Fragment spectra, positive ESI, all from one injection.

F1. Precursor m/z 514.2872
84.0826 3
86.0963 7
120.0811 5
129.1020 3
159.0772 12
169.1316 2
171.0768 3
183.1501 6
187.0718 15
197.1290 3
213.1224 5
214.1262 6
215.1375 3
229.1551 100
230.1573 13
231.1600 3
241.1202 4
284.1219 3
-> Tentative composition C23H40N5O8+. Estimated probability 0.67. RT = 154 s.
Annotated peaks: 86.0963 C5H12N+; 120.0811 C8H10N+; 159.0772 C6H11N2O3+; 183.1501 C10H19N2O+; 187.0718 C7H11N2O4+; 213.1224 C10H17N2O3+; 229.1551 C11H21N2O3+

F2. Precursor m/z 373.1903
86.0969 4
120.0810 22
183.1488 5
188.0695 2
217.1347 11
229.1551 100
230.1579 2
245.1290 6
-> Small ions: 120.0810 C8H10N+. Ranked ion formulas (unconfirmed): C16H29N4O4S+, score 0.14. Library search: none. RT = 160 s

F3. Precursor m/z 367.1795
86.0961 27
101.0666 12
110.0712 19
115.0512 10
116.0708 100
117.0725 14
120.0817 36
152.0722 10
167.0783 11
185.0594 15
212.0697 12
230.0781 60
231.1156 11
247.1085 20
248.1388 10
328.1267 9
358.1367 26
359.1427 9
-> Small ions: 120.0817 C8H10N+, 116.0708 C5H10NO2+, 86.0961 C5H12N+. No formula scored well. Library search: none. RT = 163 s

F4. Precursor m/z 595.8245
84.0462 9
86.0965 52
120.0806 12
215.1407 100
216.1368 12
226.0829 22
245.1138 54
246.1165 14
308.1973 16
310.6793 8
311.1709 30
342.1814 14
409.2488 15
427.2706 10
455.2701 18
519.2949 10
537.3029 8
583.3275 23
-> Small ions: 120.0806 C8H10N+, 86.0965 C5H12N+. No formula scored well. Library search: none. RT = 173 s

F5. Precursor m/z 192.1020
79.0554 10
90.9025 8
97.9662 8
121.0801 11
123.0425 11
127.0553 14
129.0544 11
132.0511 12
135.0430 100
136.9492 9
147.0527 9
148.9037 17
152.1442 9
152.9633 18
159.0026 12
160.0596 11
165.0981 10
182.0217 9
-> The ion is C11H14NO2+. RT = 191 s

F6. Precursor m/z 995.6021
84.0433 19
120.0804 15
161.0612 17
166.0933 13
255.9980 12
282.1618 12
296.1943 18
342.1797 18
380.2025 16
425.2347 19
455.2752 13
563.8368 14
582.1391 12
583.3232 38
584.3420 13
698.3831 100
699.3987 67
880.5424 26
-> Small ions: 120.0804 C8H10N+. No formula scored well. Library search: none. RT = 192 s

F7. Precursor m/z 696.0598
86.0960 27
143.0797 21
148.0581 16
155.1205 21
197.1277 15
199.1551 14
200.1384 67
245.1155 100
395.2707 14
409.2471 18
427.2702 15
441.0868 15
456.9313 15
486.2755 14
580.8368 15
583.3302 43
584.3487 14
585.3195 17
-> Small ions: 86.0960 C5H12N+. No formula scored well. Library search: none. RT = 210 s

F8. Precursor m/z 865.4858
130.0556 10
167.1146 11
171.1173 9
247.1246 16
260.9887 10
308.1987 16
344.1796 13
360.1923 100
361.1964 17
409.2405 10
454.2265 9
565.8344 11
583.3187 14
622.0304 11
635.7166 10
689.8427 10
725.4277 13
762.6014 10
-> Small ions: 171.1173 C13H15+. No formula scored well. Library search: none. RT = 224 s

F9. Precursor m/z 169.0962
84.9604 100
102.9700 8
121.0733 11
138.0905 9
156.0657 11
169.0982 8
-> Tentative composition C8H13N2O2+. A better scan would help confirm this. Much of the strong signal is not assigned to this ion. RT = 309 s

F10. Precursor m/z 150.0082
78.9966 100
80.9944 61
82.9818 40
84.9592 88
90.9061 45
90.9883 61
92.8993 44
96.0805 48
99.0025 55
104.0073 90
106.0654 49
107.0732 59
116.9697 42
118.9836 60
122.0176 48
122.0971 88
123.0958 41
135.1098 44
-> No formula scored well. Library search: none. RT = 316 s

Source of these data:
Species: Cutibacterium acnes
Acquired on: maXis
Run details: strain: Propionibacterium acnes HL110PA4; time: 72 h anaerobic incubation; extract: methanol; method: polar C18 reverse phase, positive ESI, maXis Q-ToF; material: bacterial culture; medium: reinforced clostridial medium with bile salts
Title: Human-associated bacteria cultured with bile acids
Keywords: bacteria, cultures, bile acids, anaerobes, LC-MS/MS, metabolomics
